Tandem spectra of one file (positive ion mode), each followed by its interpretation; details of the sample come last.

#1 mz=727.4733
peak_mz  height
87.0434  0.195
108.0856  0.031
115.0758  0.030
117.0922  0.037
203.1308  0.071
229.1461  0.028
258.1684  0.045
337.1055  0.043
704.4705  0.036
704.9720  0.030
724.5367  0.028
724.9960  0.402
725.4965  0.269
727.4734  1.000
Low-mass fragments fit 115.0758 C6H11O2+, 87.0434 C4H7O2+. No formula scored well. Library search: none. tR 8.6 min.

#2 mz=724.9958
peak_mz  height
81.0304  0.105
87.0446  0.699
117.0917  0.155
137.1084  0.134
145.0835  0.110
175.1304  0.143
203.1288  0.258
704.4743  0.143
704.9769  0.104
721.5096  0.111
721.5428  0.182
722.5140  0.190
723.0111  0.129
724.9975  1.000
Low-mass fragments fit 117.0917 C6H13O2+, 87.0446 C4H7O2+. No formula scored well. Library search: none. tR 8.6 min.

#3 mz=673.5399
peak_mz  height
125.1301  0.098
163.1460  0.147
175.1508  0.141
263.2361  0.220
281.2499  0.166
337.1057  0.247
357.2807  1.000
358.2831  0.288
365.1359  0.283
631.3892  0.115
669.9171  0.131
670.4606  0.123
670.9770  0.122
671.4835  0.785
Best ion formula, uncertain: C42H73O6+. tR 8.6 min.

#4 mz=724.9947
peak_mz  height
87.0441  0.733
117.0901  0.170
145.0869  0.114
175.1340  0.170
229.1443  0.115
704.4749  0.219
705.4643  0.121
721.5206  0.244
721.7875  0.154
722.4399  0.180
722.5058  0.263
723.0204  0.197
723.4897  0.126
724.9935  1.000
Low-mass fragments fit 87.0441 C4H7O2+. No formula scored well. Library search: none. tR 8.6 min.

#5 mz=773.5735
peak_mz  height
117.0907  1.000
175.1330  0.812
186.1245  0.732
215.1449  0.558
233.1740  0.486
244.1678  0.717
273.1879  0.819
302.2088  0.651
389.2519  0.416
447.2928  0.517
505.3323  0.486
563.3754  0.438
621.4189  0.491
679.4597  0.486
No formula scored well. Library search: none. tR 8.6 min.

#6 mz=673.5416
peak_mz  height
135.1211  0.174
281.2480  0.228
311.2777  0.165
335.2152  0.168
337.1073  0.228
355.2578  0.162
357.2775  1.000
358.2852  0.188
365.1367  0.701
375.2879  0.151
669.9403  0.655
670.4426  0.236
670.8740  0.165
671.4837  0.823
Best ion formula, uncertain: C42H73O6+. tR 8.6 min.

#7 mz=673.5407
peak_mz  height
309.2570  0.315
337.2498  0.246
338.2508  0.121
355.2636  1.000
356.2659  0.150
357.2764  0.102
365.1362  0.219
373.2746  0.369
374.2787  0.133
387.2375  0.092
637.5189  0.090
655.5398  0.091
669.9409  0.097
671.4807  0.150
Ion formula C42H73O6+; adduct and structure open. A better scan would help confirm this. Confidence 0.96. tR 8.6 min.
Fragment ions: 309.2570 C23H33+; 355.2636 C24H35O2+; 373.2746 C24H37O3+; 637.5189 C42H69O4+ loss of 2 H2O

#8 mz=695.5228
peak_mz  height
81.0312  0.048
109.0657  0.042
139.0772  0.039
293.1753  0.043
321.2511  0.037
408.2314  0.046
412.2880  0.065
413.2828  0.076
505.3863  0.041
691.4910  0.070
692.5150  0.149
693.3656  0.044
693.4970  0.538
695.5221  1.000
Ion formula C42H72NaO6+; adduct and structure open. This ion alone may not settle the call. tR 8.6 min.

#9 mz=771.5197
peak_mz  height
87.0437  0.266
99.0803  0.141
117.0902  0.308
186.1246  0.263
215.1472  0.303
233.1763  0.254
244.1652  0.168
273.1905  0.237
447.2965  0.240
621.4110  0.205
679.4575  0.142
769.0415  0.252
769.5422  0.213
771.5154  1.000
Low-mass fragments fit 99.0803 C6H11O+, 87.0437 C4H7O2+. No formula scored well. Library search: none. tR 8.6 min.

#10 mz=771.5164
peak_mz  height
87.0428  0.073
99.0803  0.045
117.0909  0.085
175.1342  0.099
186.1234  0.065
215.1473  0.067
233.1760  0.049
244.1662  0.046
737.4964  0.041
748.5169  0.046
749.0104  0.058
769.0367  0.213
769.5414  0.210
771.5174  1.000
Low-mass fragments fit 117.0909 C6H13O2+, 99.0803 C6H11O+. No formula scored well. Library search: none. tR 8.7 min.

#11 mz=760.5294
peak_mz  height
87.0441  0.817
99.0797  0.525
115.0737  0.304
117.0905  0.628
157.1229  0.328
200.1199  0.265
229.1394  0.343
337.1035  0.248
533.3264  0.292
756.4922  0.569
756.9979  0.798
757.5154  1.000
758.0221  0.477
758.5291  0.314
Low-mass fragments fit 157.1229 C9H17O2+, 87.0441 C4H7O2+. No formula scored well. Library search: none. tR 8.7 min.

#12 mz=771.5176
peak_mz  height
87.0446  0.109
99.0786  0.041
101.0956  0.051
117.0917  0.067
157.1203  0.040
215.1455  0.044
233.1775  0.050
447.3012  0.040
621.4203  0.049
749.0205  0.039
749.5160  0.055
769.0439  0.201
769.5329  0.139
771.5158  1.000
Low-mass fragments fit 117.0917 C6H13O2+, 87.0446 C4H7O2+. No formula scored well. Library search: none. tR 8.7 min.

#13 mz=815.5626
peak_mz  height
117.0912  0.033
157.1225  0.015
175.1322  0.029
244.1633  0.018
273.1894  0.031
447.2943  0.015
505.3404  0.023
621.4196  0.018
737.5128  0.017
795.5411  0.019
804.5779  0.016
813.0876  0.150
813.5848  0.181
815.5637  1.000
Low-mass fragments fit 157.1225 C9H17O2+, 117.0912 C6H13O2+. No formula scored well. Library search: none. tR 8.7 min.

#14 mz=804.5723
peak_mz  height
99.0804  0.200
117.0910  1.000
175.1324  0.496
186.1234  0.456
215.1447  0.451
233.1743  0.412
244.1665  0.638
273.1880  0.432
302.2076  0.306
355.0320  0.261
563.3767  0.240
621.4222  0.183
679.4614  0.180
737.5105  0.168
Low-mass fragments fit 117.0910 C6H13O2+, 99.0804 C6H11O+. No formula scored well. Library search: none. tR 8.7 min.

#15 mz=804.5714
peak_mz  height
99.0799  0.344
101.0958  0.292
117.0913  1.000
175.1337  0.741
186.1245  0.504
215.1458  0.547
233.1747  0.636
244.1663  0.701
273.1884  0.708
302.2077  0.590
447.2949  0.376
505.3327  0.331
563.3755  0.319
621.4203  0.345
Low-mass fragments fit 117.0913 C6H13O2+. No formula scored well. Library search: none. tR 8.7 min.

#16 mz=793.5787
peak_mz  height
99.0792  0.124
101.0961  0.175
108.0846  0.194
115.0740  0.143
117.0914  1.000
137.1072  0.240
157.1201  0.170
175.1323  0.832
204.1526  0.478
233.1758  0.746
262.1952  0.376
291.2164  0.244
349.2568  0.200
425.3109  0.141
Low-mass fragments fit 137.1072 C8H13N2+, 117.0914 C6H13O2+, 101.0961 C6H13O+. No formula scored well. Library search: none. tR 8.7 min.

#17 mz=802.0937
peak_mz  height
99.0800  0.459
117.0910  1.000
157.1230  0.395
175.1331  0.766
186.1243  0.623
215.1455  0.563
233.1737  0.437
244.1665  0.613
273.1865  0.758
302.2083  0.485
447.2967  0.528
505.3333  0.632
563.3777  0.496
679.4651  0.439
Low-mass fragments fit 157.1230 C9H17O2+, 117.0910 C6H13O2+. No formula scored well. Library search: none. tR 8.7 min.

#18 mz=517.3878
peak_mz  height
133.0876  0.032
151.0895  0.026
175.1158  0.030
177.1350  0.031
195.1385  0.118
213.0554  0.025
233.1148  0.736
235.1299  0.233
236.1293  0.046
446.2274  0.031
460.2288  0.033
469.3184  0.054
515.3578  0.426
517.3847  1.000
Ion C30H54NaO5+, likely [M+Na]+ of C30H54O5; structure open. A better scan would help confirm this. Confidence 0.80. tR 8.7 min.
Fragment ions: 195.1385 C12H19O2+; 233.1148 C12H18NaO3+; 235.1299 C12H20NaO3+; 517.3847 precursor

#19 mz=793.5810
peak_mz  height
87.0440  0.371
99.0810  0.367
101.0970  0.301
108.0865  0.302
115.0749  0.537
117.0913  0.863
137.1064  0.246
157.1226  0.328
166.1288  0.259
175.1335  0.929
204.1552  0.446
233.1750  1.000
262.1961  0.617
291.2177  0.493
Low-mass fragments fit 157.1226 C9H17O2+, 117.0913 C6H13O2+, 99.0810 C6H11O+, 87.0440 C4H7O2+. No formula scored well. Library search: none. tR 8.8 min.

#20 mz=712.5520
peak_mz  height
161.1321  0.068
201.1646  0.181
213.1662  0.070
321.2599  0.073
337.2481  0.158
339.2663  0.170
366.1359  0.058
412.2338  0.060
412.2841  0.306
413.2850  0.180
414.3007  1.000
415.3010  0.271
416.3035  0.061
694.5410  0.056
Best ion formula, uncertain: C44H74NO6+. A better scan would help confirm this. Confidence 0.86. tR 8.8 min.
Fragment ions: 161.1321 C12H17+; 201.1646 C15H21+; 412.2841 C26H38NO3+; 414.3007 C26H40NO3+; 694.5410 C44H72NO5+ loss of H2O

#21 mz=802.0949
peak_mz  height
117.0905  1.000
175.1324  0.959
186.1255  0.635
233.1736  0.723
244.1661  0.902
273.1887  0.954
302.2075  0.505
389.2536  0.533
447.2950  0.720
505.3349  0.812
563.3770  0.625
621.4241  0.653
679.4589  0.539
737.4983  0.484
No formula scored well. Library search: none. tR 8.8 min.

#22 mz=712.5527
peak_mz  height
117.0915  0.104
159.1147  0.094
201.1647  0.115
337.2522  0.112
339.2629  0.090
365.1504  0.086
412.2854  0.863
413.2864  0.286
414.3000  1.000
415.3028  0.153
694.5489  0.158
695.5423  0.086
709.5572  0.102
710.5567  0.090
Best ion formula, uncertain: C44H74NO6+. A better scan would help confirm this. Confidence 0.79. tR 8.8 min.
Ranked candidates for C44H73NO6 [M+H]+: 15% CCCCCC=CCC=CCCCCCCCC(=O)OC1CCC2(C)C(CCC3C2CC(O)C2(C)C(C(C)CCC(=O)NCC(=O)O)CCC32)C1; 85% not listed
Fragment ions: 117.0915 C6H13O2+; 201.1647 C15H21+; 337.2522 C24H33O+; 412.2854 C26H38NO3+; 414.3000 C26H40NO3+

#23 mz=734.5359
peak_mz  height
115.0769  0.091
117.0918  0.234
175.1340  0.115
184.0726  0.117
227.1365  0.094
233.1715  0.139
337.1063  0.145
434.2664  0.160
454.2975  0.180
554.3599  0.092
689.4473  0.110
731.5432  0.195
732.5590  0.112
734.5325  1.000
Low-mass fragments fit 117.0918 C6H13O2+. No formula scored well. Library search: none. tR 8.8 min.

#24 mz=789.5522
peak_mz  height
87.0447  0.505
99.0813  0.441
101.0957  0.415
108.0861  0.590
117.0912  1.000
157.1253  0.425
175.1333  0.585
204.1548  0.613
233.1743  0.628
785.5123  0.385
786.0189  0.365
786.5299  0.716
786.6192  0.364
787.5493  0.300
Best ion formula, uncertain: C46H77O10+. tR 8.8 min.

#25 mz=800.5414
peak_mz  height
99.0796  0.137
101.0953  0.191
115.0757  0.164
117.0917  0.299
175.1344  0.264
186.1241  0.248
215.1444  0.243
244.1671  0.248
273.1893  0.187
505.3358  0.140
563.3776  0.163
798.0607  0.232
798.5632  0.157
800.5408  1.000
Best ion formula, uncertain: C43H79NO10P+. A better scan would help confirm this. tR 8.8 min.

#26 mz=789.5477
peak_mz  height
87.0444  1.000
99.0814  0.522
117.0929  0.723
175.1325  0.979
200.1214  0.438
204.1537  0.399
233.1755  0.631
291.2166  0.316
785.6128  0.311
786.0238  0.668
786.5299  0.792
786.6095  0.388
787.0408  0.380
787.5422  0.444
Low-mass fragments fit 87.0444 C4H7O2+. No formula scored well. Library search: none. tR 8.8 min.

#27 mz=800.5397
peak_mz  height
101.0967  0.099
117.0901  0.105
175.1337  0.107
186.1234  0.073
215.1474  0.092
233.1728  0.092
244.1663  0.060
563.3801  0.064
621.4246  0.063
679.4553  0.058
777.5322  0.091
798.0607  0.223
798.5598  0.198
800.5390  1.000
Low-mass fragments fit 101.0967 C6H13O+. No formula scored well. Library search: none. tR 8.8 min.

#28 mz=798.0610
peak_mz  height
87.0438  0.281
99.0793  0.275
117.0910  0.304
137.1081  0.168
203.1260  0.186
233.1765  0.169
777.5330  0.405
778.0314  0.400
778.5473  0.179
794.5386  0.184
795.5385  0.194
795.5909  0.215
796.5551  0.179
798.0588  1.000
Low-mass fragments fit 137.1081 C8H13N2+, 117.0910 C6H13O2+, 87.0438 C4H7O2+. No formula scored well. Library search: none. tR 8.8 min.

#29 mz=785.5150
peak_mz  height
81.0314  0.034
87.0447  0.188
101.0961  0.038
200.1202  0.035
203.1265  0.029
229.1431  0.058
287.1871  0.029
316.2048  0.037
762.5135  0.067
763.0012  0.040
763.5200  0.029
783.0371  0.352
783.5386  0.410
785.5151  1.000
Low-mass fragments fit 101.0961 C6H13O+, 87.0447 C4H7O2+. No formula scored well. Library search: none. tR 8.8 min.

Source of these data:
Organism or sample type: Homo sapiens
Mass spectrometer: maXis
Preparation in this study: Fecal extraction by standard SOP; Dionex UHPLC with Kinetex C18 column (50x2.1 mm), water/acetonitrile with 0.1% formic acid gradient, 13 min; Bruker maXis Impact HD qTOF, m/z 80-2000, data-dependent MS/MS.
Material: feces
Dataset: Danone fermentation study
MassIVE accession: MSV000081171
